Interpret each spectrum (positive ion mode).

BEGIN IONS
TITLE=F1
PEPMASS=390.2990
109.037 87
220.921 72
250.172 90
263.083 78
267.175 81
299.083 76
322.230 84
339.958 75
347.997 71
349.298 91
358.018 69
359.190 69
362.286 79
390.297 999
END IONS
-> Ion formula probably C22H41NNaO3+. Another ion of the same compound would help confirm this. Retention 10.6 min.

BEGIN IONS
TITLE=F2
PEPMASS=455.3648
112.960 168
143.070 154
144.079 282 C10H10N+
156.080 288 C11H10N+
182.093 163
258.080 161
326.294 159
329.248 159 C22H33O2+
378.311 226 C27H40N+
438.335 778 C29H44NO2+
439.336 338
453.292 177
453.344 237
455.362 999 C29H47N2O2+ precursor
END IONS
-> Ion formula probably C29H47N2O2+. Confidence 0.54. Retention 11.0 min.

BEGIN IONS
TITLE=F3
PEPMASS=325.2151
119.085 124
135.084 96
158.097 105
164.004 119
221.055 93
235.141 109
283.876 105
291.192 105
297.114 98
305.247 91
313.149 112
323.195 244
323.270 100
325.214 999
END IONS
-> Ion formula probably C20H30NaO2+. Another ion of the same compound would help confirm this. Retention 9.7 min.

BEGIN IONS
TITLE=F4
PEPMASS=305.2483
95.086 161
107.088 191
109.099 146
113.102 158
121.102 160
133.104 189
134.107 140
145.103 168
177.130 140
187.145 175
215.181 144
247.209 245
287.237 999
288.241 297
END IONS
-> Losses from the precursor: H2O to 287.237. Formula candidates: C20H33O2+ 0.91. If right, neutral C20H32O2, [M+H]+. If C20H33O2+: main product ions: 287.237 C20H31O+, 215.181 C16H23+, 145.103 C11H13+, 121.102 C9H13+, 109.099 C8H13+, 95.086 C7H11+. Retention 10.6 min.

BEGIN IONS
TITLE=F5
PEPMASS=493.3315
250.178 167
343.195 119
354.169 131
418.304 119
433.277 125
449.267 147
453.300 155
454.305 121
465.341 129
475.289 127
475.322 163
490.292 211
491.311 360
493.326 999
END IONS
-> Losses from the precursor: H2O to 475.322. Retention 11.8 min.

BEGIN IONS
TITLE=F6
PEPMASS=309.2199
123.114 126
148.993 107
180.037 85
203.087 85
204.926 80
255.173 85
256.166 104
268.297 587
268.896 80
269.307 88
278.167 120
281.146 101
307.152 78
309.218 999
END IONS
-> Ion formula probably C20H30NaO+. Another ion of the same compound would help confirm this. Retention 11.7 min.

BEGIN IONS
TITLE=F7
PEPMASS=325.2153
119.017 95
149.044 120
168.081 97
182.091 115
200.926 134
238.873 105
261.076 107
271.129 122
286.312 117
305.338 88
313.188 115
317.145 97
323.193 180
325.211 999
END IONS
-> Composition C20H30NaO2+; not identified further. Another ion of the same compound would help confirm this. Much of the strong signal is not assigned to this ion. Retention 11.2 min.

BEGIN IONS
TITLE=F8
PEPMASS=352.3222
111.116 73 C8H15+
195.176 100 C13H23O+
209.151 88 C13H21O2+
215.007 90
251.197 74 C16H27O2+
261.217 72
285.169 92
287.242 92
293.188 149
309.219 123
327.232 72
335.295 999 C22H39O2+
336.300 144
352.319 608 C22H42NO2+ precursor
END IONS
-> Ion formula probably C22H42NO2+. Confidence 0.56. Retention 11.2 min.

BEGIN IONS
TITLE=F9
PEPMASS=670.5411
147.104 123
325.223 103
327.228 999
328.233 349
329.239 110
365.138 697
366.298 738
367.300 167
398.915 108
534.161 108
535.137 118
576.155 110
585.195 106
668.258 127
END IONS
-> Formula candidates: C35H77NO8P+ 0.08. Retention 10.5 min.

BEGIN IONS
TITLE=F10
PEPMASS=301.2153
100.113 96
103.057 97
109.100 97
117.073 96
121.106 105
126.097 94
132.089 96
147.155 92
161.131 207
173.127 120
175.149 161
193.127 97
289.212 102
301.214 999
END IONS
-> Composition C18H30NaO2+; not identified further. Another ion of the same compound would help confirm this. Retention 11.2 min.

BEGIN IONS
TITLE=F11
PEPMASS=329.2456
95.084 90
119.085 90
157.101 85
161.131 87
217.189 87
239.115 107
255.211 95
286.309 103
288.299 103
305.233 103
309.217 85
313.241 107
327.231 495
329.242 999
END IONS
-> Ion formula probably C20H34NaO2+. Retention 11.3 min.

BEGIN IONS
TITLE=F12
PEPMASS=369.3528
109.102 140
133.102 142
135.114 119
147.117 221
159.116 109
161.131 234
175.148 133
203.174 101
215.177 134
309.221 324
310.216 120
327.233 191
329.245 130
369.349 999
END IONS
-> Ion formula probably C27H45+. Retention 11.7 min.

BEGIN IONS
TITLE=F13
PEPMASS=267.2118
154.082 130
155.086 768 C12H11+
167.084 81 C13H11+
169.100 241 C13H13+
181.099 104 C14H13+
183.114 166 C14H15+
197.132 617 C15H17+
198.990 79
209.132 175 C16H17+
211.142 144
223.151 109
225.160 138
226.164 107
267.209 999 C20H27+ precursor
END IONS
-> Ion formula probably C20H27+. Confidence 0.78. Retention 10.5 min.

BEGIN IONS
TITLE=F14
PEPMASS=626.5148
125.990 55
204.149 37
291.934 40
322.272 174 C20H36NO2+
325.211 142
326.213 66
327.228 999 C22H31O2+
328.231 286
329.243 85 C22H33O2+
540.998 58
592.369 61
622.031 61
623.028 195
624.034 82
END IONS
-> Ion formula probably C40H68NO4+. Another ion of the same compound would help confirm this. Confidence 0.57. Retention 10.7 min.

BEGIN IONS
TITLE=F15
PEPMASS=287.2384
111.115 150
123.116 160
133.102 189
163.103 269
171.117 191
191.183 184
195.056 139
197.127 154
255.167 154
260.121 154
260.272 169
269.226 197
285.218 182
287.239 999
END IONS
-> Ion formula probably C20H31O+. Retention 10.6 min.

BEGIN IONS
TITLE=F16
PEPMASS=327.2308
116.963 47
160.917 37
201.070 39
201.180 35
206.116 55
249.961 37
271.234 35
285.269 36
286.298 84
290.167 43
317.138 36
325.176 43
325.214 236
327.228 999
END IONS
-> Ion formula probably C20H32NaO2+. Another ion of the same compound would help confirm this. Retention 10.8 min.

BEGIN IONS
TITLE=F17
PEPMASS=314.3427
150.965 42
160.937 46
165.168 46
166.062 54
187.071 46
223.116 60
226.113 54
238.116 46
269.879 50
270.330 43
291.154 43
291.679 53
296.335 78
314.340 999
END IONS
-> Ion formula probably C20H44NO+. This scan alone may not settle the call. Retention 10.2 min.

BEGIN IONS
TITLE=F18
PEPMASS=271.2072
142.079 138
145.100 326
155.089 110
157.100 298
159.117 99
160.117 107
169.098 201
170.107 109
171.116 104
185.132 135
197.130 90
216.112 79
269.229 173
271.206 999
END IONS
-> Ion formula probably C19H27O+. Retention 11.3 min.

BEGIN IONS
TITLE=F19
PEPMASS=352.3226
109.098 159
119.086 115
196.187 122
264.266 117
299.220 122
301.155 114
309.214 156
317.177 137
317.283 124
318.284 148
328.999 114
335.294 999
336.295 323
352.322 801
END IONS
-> Ion formula probably C22H42NO2+. Retention 11.2 min.

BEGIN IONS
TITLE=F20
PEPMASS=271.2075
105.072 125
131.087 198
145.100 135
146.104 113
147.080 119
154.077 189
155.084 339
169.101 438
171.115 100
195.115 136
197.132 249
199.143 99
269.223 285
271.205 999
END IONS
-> Ion formula probably C19H27O+. Retention 11.5 min.

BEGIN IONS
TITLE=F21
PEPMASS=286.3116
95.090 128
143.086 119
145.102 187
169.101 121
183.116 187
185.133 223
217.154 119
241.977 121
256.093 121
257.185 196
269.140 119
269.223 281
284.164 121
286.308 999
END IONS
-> Ion formula probably C18H40NO+. This scan alone may not settle the call. Much of the strong signal is not assigned to this ion. Retention 10.4 min.

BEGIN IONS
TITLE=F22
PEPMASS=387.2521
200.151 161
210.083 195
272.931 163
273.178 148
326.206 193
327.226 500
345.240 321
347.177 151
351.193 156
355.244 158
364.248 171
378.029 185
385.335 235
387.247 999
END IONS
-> Ion formula probably C22H36NaO4+. Much of the strong signal is not assigned to this ion. Retention 10.2 min.

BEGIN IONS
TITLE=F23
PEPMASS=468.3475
98.984 105 H4O4P+
124.012 82
142.026 75 C2H9NO4P+
155.011 66
173.017 185
197.230 53
254.065 53
327.324 90 C21H43O2+
407.295 53 C21H44O5P+
425.301 930 C21H46O6P+
426.303 298
450.331 276 C23H49NO5P+
451.334 115
468.343 999
END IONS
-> Probably LPE O-18:0, C23H50NO6P, as [M+H]+. This scan alone may not settle the call. Confidence 0.72. Retention 10.3 min.

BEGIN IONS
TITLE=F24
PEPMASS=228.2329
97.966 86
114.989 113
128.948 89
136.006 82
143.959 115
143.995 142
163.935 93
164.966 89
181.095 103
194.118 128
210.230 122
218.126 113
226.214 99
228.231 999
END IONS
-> Ion formula probably C14H30NO+. This scan alone may not settle the call. Retention 11.7 min.

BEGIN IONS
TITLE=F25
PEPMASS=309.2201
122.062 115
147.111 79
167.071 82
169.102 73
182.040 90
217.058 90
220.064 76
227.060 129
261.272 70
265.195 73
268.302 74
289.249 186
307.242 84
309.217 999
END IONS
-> Composition C20H30NaO+; not identified further. Another ion of the same compound would help confirm this. Retention 11.7 min.

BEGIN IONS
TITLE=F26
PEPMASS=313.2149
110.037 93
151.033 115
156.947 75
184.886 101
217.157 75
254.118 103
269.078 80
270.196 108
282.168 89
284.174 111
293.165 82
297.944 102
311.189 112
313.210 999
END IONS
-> Ion formula probably C19H30NaO2+. Another ion of the same compound would help confirm this. Retention 9.9 min.

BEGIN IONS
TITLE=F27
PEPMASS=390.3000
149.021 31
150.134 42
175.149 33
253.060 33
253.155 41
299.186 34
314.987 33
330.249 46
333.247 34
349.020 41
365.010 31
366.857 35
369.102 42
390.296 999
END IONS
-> Ion formula probably C22H41NNaO3+. Another ion of the same compound would help confirm this. Retention 10.6 min.

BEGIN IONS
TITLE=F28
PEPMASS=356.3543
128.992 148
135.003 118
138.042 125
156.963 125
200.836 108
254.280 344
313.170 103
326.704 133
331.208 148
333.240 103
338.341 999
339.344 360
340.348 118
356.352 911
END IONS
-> Composition C22H46NO2+; not identified further. Retention 10.4 min.

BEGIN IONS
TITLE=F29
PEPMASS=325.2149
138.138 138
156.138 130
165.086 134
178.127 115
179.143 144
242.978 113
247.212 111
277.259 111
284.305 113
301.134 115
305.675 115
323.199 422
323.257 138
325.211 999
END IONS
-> Ion formula probably C20H30NaO2+. Another ion of the same compound would help confirm this. Retention 9.9 min.

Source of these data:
Source given for the study: mixed oral bacterial isolates
Acquired on: maXis
This injection: material: biofilm extract
Dataset: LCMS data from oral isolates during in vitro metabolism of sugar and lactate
